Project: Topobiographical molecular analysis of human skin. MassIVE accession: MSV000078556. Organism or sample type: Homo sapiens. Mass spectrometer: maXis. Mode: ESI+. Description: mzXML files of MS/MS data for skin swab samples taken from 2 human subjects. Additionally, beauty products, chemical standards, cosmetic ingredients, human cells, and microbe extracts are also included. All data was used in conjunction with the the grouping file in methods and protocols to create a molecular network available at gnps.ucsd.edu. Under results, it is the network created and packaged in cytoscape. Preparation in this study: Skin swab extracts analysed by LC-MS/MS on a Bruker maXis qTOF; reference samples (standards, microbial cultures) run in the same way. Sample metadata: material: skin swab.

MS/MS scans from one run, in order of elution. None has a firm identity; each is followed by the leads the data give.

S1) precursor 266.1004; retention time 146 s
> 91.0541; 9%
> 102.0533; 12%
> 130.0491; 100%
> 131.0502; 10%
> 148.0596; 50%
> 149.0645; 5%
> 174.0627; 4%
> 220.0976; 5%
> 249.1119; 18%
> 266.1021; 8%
[M+H]+ of C13H15NO5, probably N-Phenylacetylglutamic acid, O=C(O)CCC(NC(=O)Cc1ccccc1)C(=O)O. (p = 0.79).
Annotated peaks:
91.0541: C7H7+ benzyl/tropylium
102.0533: C4H8NO2+ (loss of C9H8O3)
130.0491: C5H8NO3+ (loss of C8H8O2)
148.0596: C5H10NO4+ (loss of C8H6O)
220.0976: C12H14NO3+ (loss of CH2O2)
266.1021: precursor
Candidates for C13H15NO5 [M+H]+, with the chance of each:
0.79 N-Phenylacetylglutamic acid, O=C(O)CCC(NC(=O)Cc1ccccc1)C(=O)O
0.21 other

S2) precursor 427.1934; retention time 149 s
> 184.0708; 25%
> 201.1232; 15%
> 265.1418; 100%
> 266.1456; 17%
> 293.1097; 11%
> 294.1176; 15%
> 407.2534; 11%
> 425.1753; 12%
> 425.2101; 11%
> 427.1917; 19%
Best ion formula, uncertain: C21H31O9+. Another ion of the same compound would help confirm this. (p = 0.50).
Annotated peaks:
265.1418: C15H21O4+ (loss of C6H10O5)
427.1917: precursor

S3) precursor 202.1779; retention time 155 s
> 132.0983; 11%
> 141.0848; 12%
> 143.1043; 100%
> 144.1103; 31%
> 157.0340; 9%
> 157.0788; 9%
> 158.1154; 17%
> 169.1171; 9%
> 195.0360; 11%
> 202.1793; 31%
Best ion formula, uncertain: C11H24NO2+. A better scan would help confirm this. (p = 0.74).
Annotated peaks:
143.1043: C8H15O2+ (loss of C3H9N)
158.1154: C8H16NO2+ (loss of C3H8)
202.1793: precursor

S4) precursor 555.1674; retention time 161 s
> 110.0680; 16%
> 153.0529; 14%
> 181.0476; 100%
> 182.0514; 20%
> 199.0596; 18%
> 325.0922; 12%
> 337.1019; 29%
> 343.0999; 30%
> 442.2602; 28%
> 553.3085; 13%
Best ion formula, uncertain: C25H31O14+. A better scan would help confirm this. (p = 0.88).
Annotated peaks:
153.0529: C8H9O3+
181.0476: C9H9O4+
199.0596: C9H11O5+
325.0922: C15H17O8+
343.0999: C15H19O9+

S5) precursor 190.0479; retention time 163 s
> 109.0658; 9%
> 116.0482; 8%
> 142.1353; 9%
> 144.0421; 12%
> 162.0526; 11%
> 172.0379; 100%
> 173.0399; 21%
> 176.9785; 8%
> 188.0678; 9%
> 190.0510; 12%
[M+H]+ of C10H7NO3; a weak lead is alpha-cyano-4-hydroxycinnamic acid, N#CC(=Cc1ccc(O)cc1)C(=O)O or something close to it. A better scan would help confirm this. (p = 0.62).
Annotated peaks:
116.0482: C8H6N+ (loss of C2H2O3)
144.0421: C9H6NO+ (loss of CH2O2)
162.0526: C9H8NO2+ (loss of CO)
172.0379: C10H6NO2+ (loss of H2O)
190.0510: precursor
Candidates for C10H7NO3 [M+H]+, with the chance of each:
0.33 alpha-cyano-4-hydroxycinnamic acid, N#CC(=Cc1ccc(O)cc1)C(=O)O
0.04 3-(4-hydroxyphenyl)-2-isocyanoprop-2-enoic acid, [C-]#[N+]C(=Cc1ccc(O)cc1)C(=O)O
0.04 3-cyano-2-(4-hydroxyphenyl)prop-2-enoic acid, N#CC=C(C(=O)O)c1ccc(O)cc1
0.59 other

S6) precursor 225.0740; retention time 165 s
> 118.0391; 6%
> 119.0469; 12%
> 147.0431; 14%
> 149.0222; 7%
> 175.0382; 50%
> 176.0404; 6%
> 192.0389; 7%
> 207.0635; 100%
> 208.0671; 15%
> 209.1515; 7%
[M+H]+ of C11H12O5, probably Sinapic acid, COc1cc(C=CC(=O)O)cc(OC)c1O. (p = 0.89).
Annotated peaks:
119.0469: C8H7O+ (loss of C3H6O4)
147.0431: C9H7O2+ coumaroyl acylium
149.0222: C8H5O3+ (loss of C3H8O2)
175.0382: C10H7O3+ (loss of CH6O2)
207.0635: C11H11O4+ (loss of H2O)
Candidates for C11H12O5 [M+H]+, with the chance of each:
0.89 Sinapic acid, COc1cc(C=CC(=O)O)cc(OC)c1O
0.11 other

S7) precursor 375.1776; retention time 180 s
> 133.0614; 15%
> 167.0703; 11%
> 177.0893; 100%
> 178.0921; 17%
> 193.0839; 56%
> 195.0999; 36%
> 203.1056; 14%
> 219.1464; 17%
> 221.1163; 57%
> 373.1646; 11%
Best ion formula, uncertain: C21H27O6+. A better scan would help confirm this. (p = 0.90).
Annotated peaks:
167.0703: C9H11O3+
177.0893: C11H13O2+ (loss of C10H14O4)
193.0839: C11H13O3+ (loss of C10H14O3)
195.0999: C11H15O3+ (loss of C10H12O3)
203.1056: C13H15O2+ (loss of C8H12O4)
221.1163: C13H17O3+ (loss of C8H10O3)

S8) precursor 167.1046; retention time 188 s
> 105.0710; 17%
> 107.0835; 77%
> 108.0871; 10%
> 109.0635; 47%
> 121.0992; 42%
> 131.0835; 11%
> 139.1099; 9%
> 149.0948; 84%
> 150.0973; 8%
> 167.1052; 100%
Best ion formula, uncertain: C8H16NaO2+.

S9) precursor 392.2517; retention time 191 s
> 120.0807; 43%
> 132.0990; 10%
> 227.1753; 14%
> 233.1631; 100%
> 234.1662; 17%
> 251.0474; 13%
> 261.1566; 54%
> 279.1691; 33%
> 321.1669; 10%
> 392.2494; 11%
C21H34N3O4+; most likely C21H33N3O4 as [M+H]+. No structure assigned. (p = 0.75).
Annotated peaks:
120.0807: C8H10N+
227.1753: C12H23N2O2+ (loss of C9H11NO2)
233.1631: C14H21N2O+ (loss of C7H13NO3)
261.1566: C15H21N2O2+ (loss of C6H13NO2)
279.1691: C15H23N2O3+ (loss of C6H11NO)
392.2494: precursor
Candidates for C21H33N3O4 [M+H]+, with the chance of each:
0.20 Phe-Leu-Leu, CC(C)CC(NC(=O)C(CC(C)C)NC(=O)C(N)Cc1ccccc1)C(=O)O
0.11 Phe-Leu-Ile, CCC(C)C(NC(=O)C(CC(C)C)NC(=O)C(N)Cc1ccccc1)C(=O)O
0.06 Leu-Phe-Leu, CC(C)CC(N)C(=O)NC(Cc1ccccc1)C(=O)NC(CC(C)C)C(=O)O
0.05 Phe-Ile-Leu, CCC(C)C(NC(=O)C(N)Cc1ccccc1)C(=O)NC(CC(C)C)C(=O)O
0.03 Phe-Ile-Ile, CCC(C)C(NC(=O)C(NC(=O)C(N)Cc1ccccc1)C(C)CC)C(=O)O
0.55 other

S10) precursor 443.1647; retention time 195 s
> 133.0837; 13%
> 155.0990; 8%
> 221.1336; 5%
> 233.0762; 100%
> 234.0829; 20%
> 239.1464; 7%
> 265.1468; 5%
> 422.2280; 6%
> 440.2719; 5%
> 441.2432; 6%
Best ion formula, uncertain: C22H28NaO8+. A better scan would help confirm this. (p = 0.87).
Annotated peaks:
133.0837: C6H13O3+
221.1336: C17H17+
233.0762: C11H14NaO4+
239.1464: C10H23O6+

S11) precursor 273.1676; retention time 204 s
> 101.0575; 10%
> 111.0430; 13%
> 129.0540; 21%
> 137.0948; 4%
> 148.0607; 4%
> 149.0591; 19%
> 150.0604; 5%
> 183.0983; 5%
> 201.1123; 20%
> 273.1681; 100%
Best ion formula, uncertain: C14H25O5+. A better scan would help confirm this.

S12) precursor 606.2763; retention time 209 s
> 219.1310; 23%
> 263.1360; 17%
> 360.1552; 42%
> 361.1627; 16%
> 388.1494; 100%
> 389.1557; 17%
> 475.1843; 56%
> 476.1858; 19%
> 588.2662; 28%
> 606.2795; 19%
Best ion formula, uncertain: C28H40N5O10+. (p = 0.60).
Annotated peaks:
388.1494: C19H22N3O6+
588.2662: C28H38N5O9+ (loss of H2O)
606.2795: precursor

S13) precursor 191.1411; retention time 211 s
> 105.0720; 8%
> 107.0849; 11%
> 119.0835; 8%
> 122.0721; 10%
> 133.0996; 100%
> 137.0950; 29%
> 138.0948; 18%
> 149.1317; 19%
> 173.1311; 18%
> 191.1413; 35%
Best ion formula, uncertain: C13H19O+. (p = 0.82).
Annotated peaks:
107.0849: C8H11+ (loss of C5H8O)
119.0835: C9H11+ (loss of C4H8O)
133.0996: C10H13+ (loss of C3H6O)
137.0950: C9H13O+ (loss of C4H6)
149.1317: C11H17+ (loss of C2H2O)
173.1311: C13H17+ (loss of H2O)
191.1413: precursor

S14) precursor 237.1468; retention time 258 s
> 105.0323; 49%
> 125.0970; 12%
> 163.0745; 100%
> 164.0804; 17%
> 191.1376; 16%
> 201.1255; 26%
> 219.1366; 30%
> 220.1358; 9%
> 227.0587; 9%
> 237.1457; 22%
Best ion formula, uncertain: C14H21O3+. (p = 0.83).
Annotated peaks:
105.0323: C7H5O+ (loss of C7H16O2)
125.0970: C8H13O+ (loss of C6H8O2)
163.0745: C10H11O2+ (loss of C4H10O)
201.1255: C14H17O+ (loss of 2 H2O)
219.1366: C14H19O2+ (loss of H2O)
237.1457: precursor

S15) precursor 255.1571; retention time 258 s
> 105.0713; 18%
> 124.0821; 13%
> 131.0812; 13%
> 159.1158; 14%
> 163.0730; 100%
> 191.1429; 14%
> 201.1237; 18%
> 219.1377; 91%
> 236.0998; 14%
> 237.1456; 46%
Best ion formula, uncertain: C14H23O4+.

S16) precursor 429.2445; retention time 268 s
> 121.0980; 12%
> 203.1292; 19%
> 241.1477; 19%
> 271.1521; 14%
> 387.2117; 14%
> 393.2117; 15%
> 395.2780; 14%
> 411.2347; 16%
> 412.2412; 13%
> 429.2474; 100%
Best ion formula, uncertain: C22H37O8+. Another ion of the same compound would help confirm this.

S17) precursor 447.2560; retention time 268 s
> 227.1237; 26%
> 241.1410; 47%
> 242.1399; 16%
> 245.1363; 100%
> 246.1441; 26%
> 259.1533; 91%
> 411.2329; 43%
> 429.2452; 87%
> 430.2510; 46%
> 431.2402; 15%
Best ion formula, uncertain: C22H39O9+.
Annotated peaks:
241.1410: C13H21O4+
245.1363: C12H21O5+
259.1533: C13H23O5+ (loss of C9H16O4)
411.2329: C22H35O7+ (loss of 2 H2O)
429.2452: C22H37O8+ (loss of H2O)

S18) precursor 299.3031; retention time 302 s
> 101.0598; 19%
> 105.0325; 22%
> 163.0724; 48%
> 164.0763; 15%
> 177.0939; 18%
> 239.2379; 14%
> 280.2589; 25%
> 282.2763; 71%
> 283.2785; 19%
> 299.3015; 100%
Best ion formula, uncertain: C18H39N2O+. A better scan would help confirm this.

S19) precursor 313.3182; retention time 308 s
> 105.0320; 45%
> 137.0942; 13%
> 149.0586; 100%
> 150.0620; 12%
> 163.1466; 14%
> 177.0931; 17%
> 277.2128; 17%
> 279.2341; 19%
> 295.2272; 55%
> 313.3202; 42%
Best ion formula, uncertain: C19H41N2O+. A better scan would help confirm this. Some main peaks are unassigned, so the spectrum may be mixed.

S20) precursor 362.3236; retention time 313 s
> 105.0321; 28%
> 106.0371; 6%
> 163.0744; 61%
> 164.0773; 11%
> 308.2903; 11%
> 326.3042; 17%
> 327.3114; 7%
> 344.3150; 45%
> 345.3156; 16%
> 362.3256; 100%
Best ion formula, uncertain: C20H44NO4+. Another ion of the same compound would help confirm this.

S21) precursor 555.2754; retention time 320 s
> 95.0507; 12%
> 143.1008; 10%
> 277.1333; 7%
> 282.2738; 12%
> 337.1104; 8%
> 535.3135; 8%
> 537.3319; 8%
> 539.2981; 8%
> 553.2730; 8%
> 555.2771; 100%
Best ion formula, uncertain: C26H44NaO11+. Another ion of the same compound would help confirm this.

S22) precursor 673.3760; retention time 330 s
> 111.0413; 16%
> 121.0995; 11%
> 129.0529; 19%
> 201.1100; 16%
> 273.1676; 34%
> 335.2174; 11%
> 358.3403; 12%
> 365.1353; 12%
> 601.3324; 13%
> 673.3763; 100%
Best ion formula, uncertain: C34H57O13+. A better scan would help confirm this.

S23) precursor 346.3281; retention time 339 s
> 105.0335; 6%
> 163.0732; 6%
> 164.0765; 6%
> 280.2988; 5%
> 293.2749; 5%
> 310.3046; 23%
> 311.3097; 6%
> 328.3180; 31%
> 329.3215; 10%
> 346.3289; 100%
Best ion formula, uncertain: C20H44NO3+. A better scan would help confirm this.

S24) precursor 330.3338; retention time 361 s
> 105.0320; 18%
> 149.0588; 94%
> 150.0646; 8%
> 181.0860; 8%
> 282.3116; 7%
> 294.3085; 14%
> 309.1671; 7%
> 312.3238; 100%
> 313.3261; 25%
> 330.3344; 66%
Best ion formula, uncertain: C20H44NO2+. A better scan would help confirm this.

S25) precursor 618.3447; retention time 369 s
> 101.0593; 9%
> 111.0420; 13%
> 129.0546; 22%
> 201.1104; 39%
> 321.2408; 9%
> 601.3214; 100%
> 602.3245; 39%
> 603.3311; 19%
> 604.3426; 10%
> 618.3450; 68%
[M+NH4]+ of C30H48O12; best candidate, uncertain: (AA-BD)3 cyclic, O=C1CCCCC(=O)OCCCCOC(=O)CCCCC(=O)OCCCCOC(=O)CCCCC(=O)OCCCCO1. A better scan would help confirm this. (p = 0.55).
Annotated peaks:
101.0593: C5H9O2+
111.0420: C6H7O2+
129.0546: C6H9O3+
201.1104: C10H17O4+
321.2408: C20H33O3+
601.3214: C30H49O12+ (loss of NH3)
618.3450: precursor
Candidates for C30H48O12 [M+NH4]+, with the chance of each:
0.55 (AA-BD)3 cyclic, O=C1CCCCC(=O)OCCCCOC(=O)CCCCC(=O)OCCCCOC(=O)CCCCC(=O)OCCCCO1
0.03 CCC1CC(=O)OC(CC)CC(=O)OC(CC)CC(=O)OC(CC)CC(=O)OC(CC)CC(=O)OC(CC)CC(=O)O1
0.42 other

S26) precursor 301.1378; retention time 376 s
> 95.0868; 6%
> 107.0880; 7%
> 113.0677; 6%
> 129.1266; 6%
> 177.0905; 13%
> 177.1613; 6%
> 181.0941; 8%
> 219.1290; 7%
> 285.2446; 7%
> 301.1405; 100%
Best ion formula, uncertain: C16H22NaO4+. A better scan would help confirm this.

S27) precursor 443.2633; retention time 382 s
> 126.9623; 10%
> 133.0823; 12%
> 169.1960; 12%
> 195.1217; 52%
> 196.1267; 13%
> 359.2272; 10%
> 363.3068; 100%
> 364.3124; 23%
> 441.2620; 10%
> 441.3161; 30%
[M+H]+ of C20H42O8S; a weak lead is CCCCCCCCCCCCOCCOCCOCCOCCOS(=O)(=O)O or something close to it. Class: Organic sulfuric acids and derivatives. A better scan would help confirm this. (p = 0.61).
Annotated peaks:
169.1960: C12H25+
195.1217: C8H19O5+
359.2272: C19H35O4S+ (loss of CH8O4)
363.3068: C20H43O5+ (loss of SO3)
Candidates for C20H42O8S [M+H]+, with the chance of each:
0.61 CCCCCCCCCCCCOCCOCCOCCOCCOS(=O)(=O)O
0.39 other

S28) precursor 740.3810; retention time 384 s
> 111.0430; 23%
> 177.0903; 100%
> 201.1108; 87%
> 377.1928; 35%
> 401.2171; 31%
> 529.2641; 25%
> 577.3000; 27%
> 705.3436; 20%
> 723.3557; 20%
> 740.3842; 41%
C37H58NO14+; most likely C37H54O14 as [M+NH4]+. No structure assigned. A better scan would help confirm this. (p = 0.80).
Annotated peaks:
111.0430: C6H7O2+
177.0903: C11H13O2+
201.1108: C10H17O4+
377.1928: C21H29O6+
401.2171: C20H33O8+
529.2641: C26H41O11+
577.3000: C31H45O10+ (loss of C6H13NO4)
705.3436: C37H53O13+ (loss of H2O + NH3)
723.3557: C37H55O14+ (loss of NH3)
740.3842: precursor

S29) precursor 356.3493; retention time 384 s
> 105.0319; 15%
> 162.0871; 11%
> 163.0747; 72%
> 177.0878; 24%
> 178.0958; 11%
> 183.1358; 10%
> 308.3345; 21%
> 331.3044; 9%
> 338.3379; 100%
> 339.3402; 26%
Best ion formula, uncertain: C22H46NO2+. A better scan would help confirm this.

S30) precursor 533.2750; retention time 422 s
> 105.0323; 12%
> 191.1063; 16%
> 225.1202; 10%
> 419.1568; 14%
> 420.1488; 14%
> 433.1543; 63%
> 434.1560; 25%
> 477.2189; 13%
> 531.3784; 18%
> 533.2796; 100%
Best ion formula, uncertain: C35H37N2O3+. Class: Benzopyrans. (p = 0.65).
Annotated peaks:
105.0323: C7H5O+
191.1063: C12H15O2+
225.1202: C11H17N2O3+
433.1543: C28H21N2O3+ (loss of C7H16)
477.2189: C31H29N2O3+ (loss of C4H8)
533.2796: precursor
Candidates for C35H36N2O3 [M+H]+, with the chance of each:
0.21 2-Anilino-3-methyl-6-(dibutylamino)fluoran, CCCCN(CCCC)c1ccc2c(c1)Oc1cc(C)c(Nc3ccccc3)cc1C21OC(=O)c2ccccc21
0.03 CCCCN(CCCC)c1ccc2c(c1)C1(OC(=O)c3ccccc31)c1cc(Nc3ccccc3)c(C)cc1O2
0.03 CCN(CCCC(C)C)c1ccc2c(c1)Oc1cc(C)c(Nc3ccccc3)cc1C21OC(=O)c2ccccc21 (in silico)
0.03 CCCCCCN(CC)c1ccc2c(c1)Oc1cc(C)c(Nc3ccccc3)cc1C21OC(=O)c2ccccc21
0.70 other

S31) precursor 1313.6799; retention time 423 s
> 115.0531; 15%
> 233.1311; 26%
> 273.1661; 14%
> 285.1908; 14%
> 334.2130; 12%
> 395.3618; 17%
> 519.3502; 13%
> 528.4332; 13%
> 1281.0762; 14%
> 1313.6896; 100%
C64H106NaO26+; most likely C64H106O26 as [M+Na]+. No structure assigned. Another ion of the same compound would help confirm this. (p = 0.73).
Annotated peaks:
115.0531: C9H7+
1313.6896: precursor

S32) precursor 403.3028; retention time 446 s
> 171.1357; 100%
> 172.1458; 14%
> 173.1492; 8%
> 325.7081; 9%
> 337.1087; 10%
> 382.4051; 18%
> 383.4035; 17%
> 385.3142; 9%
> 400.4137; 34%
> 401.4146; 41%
The ion is C22H43O6+. A better scan would help confirm this. Some main peaks are unassigned, so the spectrum may be mixed.

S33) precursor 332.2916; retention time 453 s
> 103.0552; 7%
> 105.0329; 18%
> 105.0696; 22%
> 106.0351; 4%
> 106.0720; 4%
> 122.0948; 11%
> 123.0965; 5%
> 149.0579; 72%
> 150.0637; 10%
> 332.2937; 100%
The ion is C22H38NO+. A better scan would help confirm this.

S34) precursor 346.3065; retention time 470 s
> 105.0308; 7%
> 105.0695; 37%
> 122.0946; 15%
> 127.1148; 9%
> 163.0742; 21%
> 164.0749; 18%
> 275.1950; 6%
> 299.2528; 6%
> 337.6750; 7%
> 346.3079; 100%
Best ion formula, uncertain: C23H40NO+. A better scan would help confirm this.
